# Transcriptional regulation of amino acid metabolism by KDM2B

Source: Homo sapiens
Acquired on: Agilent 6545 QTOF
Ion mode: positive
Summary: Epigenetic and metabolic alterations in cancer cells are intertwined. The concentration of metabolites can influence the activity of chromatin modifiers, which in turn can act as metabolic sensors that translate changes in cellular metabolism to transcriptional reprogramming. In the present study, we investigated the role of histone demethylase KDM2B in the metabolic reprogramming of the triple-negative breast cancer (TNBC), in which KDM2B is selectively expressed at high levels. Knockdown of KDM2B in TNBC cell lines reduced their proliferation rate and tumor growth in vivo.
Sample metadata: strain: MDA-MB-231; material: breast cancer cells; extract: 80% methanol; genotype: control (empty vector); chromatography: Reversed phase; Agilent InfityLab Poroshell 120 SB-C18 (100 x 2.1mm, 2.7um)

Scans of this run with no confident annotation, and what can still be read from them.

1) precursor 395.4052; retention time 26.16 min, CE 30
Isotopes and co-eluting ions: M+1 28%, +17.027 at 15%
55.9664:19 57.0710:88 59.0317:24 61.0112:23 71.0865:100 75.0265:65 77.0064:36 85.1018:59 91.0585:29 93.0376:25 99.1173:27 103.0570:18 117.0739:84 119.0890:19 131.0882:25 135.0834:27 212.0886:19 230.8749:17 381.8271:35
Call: Low-mass fragments fit 99.1173 C7H15+, 85.1018 C6H13+.

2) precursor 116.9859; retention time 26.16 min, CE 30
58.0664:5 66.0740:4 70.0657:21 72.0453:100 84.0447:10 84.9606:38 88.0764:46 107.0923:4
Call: Neutral losses: CH4O to 84.9606.

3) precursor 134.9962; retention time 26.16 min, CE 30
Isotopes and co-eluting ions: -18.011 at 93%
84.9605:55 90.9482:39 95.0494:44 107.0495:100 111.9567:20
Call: Unassigned.
